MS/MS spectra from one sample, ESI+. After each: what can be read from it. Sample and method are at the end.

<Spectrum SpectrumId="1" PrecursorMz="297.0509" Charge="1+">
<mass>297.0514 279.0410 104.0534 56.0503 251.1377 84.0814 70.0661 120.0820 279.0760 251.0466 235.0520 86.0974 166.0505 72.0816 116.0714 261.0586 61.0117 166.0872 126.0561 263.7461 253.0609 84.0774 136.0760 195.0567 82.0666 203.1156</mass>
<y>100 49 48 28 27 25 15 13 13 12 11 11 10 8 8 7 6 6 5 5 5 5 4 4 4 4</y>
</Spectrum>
Tentative composition C15H9N2O5+. Another ion of the same compound would help confirm this. RT 136 s.

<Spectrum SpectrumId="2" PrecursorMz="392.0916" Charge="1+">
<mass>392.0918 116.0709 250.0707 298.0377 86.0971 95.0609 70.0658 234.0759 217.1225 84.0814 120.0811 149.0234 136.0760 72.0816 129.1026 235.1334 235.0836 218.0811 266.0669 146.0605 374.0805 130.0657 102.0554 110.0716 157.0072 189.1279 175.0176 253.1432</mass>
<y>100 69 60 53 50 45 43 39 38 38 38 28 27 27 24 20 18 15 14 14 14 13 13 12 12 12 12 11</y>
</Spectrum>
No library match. Tentative formulas, best first: C17H18N3O6S+, score 0.80. The first would be C17H17N3O6S as [M+H]+. Assuming C17H18N3O6S+: assigned ions: 374.0805 C17H16N3O5S+, 298.0377 C12H12NO6S+, 266.0669 C12H12NO6+, 250.0707 C12H12NO5+, 234.0759 C12H12NO4+, 218.0811 C12H12NO3+, 217.1225 C14H17O2+, 157.0072 C5H5N2O2S+, 149.0234 C8H5O3+, 146.0605 C9H8NO+, 136.0760 C8H10NO+, 130.0657 C9H8N+, 120.0811 C8H10N+, 116.0709 C5H10NO2+, 110.0716 C5H8N3+, 102.0554 C4H8NO2+, 95.0609 C5H7N2+, 86.0971 C5H12N+, 84.0814 C5H10N+, 72.0816 C4H10N+, 70.0658 C4H8N+. RT 137 s.

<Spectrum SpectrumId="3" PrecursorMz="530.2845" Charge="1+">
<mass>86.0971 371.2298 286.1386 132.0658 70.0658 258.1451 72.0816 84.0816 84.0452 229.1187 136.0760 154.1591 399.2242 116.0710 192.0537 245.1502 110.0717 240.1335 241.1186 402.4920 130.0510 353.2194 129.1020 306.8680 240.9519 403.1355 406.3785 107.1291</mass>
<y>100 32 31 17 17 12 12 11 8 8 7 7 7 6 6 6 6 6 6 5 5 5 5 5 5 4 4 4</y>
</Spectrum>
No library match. No confident formula. By mass alone: 154.1591 C10H20N+, 136.0760 C8H10NO+, 132.0658 C5H10NO3+, 116.0710 C5H10NO2+, 110.0717 C5H8N3+, 86.0971 C5H12N+, 84.0816 C5H10N+, 84.0452 C4H6NO+, 72.0816 C4H10N+, 70.0658 C4H8N+. RT 138 s.

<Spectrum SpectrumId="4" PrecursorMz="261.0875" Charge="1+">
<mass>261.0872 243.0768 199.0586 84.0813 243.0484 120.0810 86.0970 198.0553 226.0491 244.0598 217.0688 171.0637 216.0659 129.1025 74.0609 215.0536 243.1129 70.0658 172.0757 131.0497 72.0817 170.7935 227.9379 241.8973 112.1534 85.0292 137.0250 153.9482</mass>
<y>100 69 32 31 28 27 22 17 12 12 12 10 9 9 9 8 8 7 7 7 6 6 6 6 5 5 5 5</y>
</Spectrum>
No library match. No confident formula. Mass differences fit H2O to 243.0768, CH3NO to 216.0659. By mass alone: 120.0810 C8H10N+, 85.0292 C4H5O2+, 70.0658 C4H8N+. RT 138 s.

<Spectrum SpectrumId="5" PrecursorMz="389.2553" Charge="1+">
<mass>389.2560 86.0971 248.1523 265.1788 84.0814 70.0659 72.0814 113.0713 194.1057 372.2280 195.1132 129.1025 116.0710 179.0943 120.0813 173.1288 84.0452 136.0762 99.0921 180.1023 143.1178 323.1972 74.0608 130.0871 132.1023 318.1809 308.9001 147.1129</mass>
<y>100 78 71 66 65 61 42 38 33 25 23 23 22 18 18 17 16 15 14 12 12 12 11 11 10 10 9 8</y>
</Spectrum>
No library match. Tentative formulas, best first: C21H33N4O3+, score 0.87. The first would be C21H32N4O3 as [M+H]+. Assuming C21H33N4O3+: assigned ions: 372.2280 C21H30N3O3+, 318.1809 C17H24N3O3+, 195.1132 C10H15N2O2+, 180.1023 C10H14NO2+, 173.1288 C8H17N2O2+, 147.1129 C6H15N2O2+, 143.1178 C7H15N2O+, 136.0762 C8H10NO+, 132.1023 C6H14NO2+, 130.0871 C6H12NO2+, 129.1025 C6H13N2O+, 120.0813 C8H10N+, 116.0710 C5H10NO2+, 113.0713 C5H9N2O+, 99.0921 C5H11N2+, 86.0971 C5H12N+, 84.0814 C5H10N+, 84.0452 C4H6NO+, 74.0608 C3H8NO+, 72.0814 C4H10N+, 70.0659 C4H8N+. RT 139 s.

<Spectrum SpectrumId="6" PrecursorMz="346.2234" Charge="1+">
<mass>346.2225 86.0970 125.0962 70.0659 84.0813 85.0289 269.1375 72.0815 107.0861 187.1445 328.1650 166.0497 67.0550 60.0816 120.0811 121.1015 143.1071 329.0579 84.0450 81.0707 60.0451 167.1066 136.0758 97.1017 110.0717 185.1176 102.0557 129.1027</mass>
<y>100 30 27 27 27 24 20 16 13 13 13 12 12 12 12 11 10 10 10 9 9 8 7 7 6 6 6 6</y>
<ion>"C17H32NO6+ (precursor)" "C5H12N+" "C8H13O+" "C4H8N+" "C5H10N+" "C4H5O2+" "" "C4H10N+" "C8H11+" "" "" "C8H8NO3+ loss of C9H24O3" "C5H7+" "C3H10N+" "C8H10N+" "C9H13+" "C8H15O2+" "" "C4H6NO+" "C6H9+" "C2H6NO+" "C10H15O2+ loss of C7H17NO4" "C8H10NO+" "C7H13+" "" "C10H17O3+ loss of C7H15NO3" "C4H8NO2+" ""</ion>
</Spectrum>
Tentative composition C17H32NO6+. This spectrum alone may not be enough to confirm it. RT 140 s.

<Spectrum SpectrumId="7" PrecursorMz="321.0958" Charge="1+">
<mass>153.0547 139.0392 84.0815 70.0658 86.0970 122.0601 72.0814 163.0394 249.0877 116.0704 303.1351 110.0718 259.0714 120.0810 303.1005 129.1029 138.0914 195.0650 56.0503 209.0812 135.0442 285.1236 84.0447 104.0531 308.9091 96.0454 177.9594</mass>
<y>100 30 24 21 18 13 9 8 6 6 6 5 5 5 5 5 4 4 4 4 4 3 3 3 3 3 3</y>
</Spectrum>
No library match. No confident formula. By mass alone: 153.0547 C8H9O3+, 139.0392 C7H7O3+, 122.0601 C7H8NO+, 120.0810 C8H10N+, 116.0704 C5H10NO2+, 110.0718 C5H8N3+, 86.0970 C5H12N+, 84.0815 C5H10N+, 72.0814 C4H10N+, 70.0658 C4H8N+. RT 140 s.

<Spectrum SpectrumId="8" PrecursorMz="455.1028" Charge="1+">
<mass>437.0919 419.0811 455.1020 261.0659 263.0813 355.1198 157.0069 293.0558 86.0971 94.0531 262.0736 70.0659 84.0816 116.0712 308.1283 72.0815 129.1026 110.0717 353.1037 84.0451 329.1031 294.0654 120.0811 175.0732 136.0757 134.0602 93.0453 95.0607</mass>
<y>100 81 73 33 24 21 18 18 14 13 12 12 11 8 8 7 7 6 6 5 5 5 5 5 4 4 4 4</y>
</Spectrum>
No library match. Tentative formulas, best first: C21H19N4O6S+, score 0.11. Mass differences fit H2O to 437.0919. By mass alone: 129.1026 C6H13N2O+, 116.0712 C5H10NO2+, 110.0717 C5H8N3+, 86.0971 C5H12N+, 84.0816 C5H10N+, 84.0451 C4H6NO+, 72.0815 C4H10N+, 70.0659 C4H8N+. RT 140 s.

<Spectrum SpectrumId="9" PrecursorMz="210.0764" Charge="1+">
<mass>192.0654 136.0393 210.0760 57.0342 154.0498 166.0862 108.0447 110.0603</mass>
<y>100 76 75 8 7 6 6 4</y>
<ion>"C10H10NO3+ loss of H2O" "C7H6NO2+ loss of C3H6O2" "C10H12NO4+ (precursor)" "C3H5O+ loss of C7H7NO3" "C7H8NO3+ (*Nc1ccc(O)c(C(=O)O)c1)" "C9H12NO2+ loss of CO2" "C6H6NO+ loss of C4H6O3" ""</ion>
</Spectrum>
Likely 2-hydroxy-5-(propanoylamino)benzoic acid, CCC(=O)Nc1ccc(O)c(C(=O)O)c1 (C10H11NO4, [M+H]+). Class: Benzene and substituted derivatives. RT 141 s.
Possible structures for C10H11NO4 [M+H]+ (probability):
2-hydroxy-5-(propanoylamino)benzoic acid, CCC(=O)Nc1ccc(O)c(C(=O)O)c1, p=75%
5-amino-2-hydroxy-3-propanoylbenzoic acid, CCC(=O)c1cc(N)cc(C(=O)O)c1O, p=5%
none of these, p=20%

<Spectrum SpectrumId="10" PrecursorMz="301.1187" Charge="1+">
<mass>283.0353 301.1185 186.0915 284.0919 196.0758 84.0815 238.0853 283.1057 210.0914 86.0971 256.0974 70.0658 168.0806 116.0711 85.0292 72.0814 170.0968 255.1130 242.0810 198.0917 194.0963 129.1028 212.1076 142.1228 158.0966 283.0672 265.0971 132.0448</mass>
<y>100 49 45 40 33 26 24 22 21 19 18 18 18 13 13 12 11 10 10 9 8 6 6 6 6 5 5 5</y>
<ion>"" "C16H17N2O4+ (precursor)" "C12H12NO+ loss of C4H5NO3" "C16H14NO4+ loss of NH3" "C13H10NO+ loss of C3H7NO3" "C5H10N+" "" "" "C14H12NO+ loss of C2H5NO3" "" "C15H14NO3+ loss of CH3NO" "C4H8N+" "C12H10N+ loss of C4H7NO4" "C5H10NO2+ loss of C11H7NO2" "C4H5O2+" "C4H10N+" "C12H12N+ loss of C4H5NO4" "C15H15N2O2+ loss of CH2O2" "C14H12NO3+ loss of C2H5NO" "C13H12NO+ loss of C3H5NO3" "C14H12N+ loss of C2H5NO4" "" "C14H14NO+ loss of C2H3NO3" "" "C11H12N+ loss of C5H5NO4" "" "C16H13N2O2+ loss of 2 H2O" "C8H6NO+ loss of C8H11NO3"</ion>
</Spectrum>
Tentative composition C16H17N2O4+. RT 142 s.

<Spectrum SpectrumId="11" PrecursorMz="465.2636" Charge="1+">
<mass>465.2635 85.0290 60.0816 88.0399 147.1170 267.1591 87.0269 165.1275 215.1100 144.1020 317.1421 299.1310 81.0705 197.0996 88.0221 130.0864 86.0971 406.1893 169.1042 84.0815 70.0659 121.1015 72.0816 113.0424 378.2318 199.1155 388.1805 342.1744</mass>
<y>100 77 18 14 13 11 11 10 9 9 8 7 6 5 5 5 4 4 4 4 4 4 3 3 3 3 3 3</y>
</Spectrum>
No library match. No confident formula. By mass alone: 165.1275 C11H17O+, 147.1170 C11H15+, 144.1020 C7H14NO2+, 130.0864 C6H12NO2+, 121.1015 C9H13+, 88.0399 C3H6NO2+, 86.0971 C5H12N+, 85.0290 C4H5O2+, 84.0815 C5H10N+, 81.0705 C6H9+, 70.0659 C4H8N+. RT 143 s.

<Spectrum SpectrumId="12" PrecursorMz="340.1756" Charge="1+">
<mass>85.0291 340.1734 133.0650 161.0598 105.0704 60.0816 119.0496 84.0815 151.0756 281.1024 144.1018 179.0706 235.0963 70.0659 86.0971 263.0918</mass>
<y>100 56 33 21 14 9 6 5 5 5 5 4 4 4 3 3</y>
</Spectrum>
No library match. Tentative formulas, best first: C17H26NO6+, score 0.80. Assuming C17H26NO6+: fragment formulas: 281.1024 C14H17O6+, 179.0706 C10H11O3+, 161.0598 C10H9O2+, 151.0756 C9H11O2+, 133.0650 C9H9O+, 119.0496 C8H7O+, 105.0704 C8H9+, 85.0291 C4H5O2+. RT 144 s.

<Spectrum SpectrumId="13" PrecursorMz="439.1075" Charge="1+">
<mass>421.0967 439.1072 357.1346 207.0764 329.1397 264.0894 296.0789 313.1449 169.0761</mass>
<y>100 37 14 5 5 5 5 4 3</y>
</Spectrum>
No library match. Tentative formulas, best first: C21H19N4O5S+, score 0.36. Mass differences fit H2O to 421.0967. RT 145 s.

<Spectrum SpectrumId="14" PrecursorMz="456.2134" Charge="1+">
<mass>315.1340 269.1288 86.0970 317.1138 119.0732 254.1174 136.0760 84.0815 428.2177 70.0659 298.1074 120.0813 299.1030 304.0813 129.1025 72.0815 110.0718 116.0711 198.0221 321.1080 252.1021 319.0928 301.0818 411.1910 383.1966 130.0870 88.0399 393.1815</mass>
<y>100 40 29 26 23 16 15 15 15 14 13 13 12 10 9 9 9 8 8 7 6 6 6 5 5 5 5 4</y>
<ion>"C17H19N2O4+ loss of C7H11NO2" "C16H17N2O2+ loss of C8H13NO4" "C5H12N+" "C16H17N2O5+ loss of C8H13NO" "C8H9N+•" "C16H16NO2+" "C8H10NO+" "C5H10N+" "C23H30N3O5+ loss of CO" "C4H8N+" "C17H16NO4+ loss of C7H14N2O2" "C8H10N+" "C16H15N2O4+ loss of C8H15NO2" "C15H14NO6+ loss of C9H16N2" "C6H13N2O+" "C4H10N+" "C5H8N3+" "C5H10NO2+" "" "C15H17N2O6+ loss of C9H13N" "C16H14NO2+" "C15H15N2O6+ loss of C9H15N" "C15H13N2O5+ loss of C9H17NO" "C23H27N2O5+ loss of CH3NO" "C22H27N2O4+ loss of C2H3NO2" "C6H12NO2+" "C3H6NO2+" "C23H25N2O4+ loss of CH5NO2"</ion>
</Spectrum>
Tentatively Renieramide, CC(C)CC1NC(=O)C(N)Cc2ccc(O)c(c2)Oc2ccc(cc2)CC(C(=O)O)NC1=O or a related isomer (C24H29N3O6, [M+H]+). RT 146 s.
Possible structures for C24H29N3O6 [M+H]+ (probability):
Renieramide, CC(C)CC1NC(=O)C(N)Cc2ccc(O)c(c2)Oc2ccc(cc2)CC(C(=O)O)NC1=O, p=35%
CCC(C)C1NC(=O)C(N)Cc2ccc(O)c(c2)Oc2ccc(cc2)CC(C(=O)O)NC1=O (in silico), p=7%
none of these, p=58%

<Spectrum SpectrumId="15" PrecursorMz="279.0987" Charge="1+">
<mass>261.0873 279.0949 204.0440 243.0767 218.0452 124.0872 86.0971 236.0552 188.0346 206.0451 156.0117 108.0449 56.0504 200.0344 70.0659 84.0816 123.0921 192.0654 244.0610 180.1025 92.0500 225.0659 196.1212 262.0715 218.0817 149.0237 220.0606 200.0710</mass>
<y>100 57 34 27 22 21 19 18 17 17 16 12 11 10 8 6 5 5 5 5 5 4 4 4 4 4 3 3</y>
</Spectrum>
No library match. No confident formula. Mass differences fit C3H9NO2 to 188.0346. By mass alone: 124.0872 C6H10N3+, 123.0921 C7H11N2+, 108.0449 C6H6NO+, 84.0816 C5H10N+, 70.0659 C4H8N+. RT 147 s.

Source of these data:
Sample origin: Homo sapiens
Instrument: Q Exactive
Clinical group: rheumatoid arthritis
Method: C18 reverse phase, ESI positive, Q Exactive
Material: feces
Time: visit T3
Extract: methanol-water (1:1)
Treatment: anti-inflammatory diet
Study: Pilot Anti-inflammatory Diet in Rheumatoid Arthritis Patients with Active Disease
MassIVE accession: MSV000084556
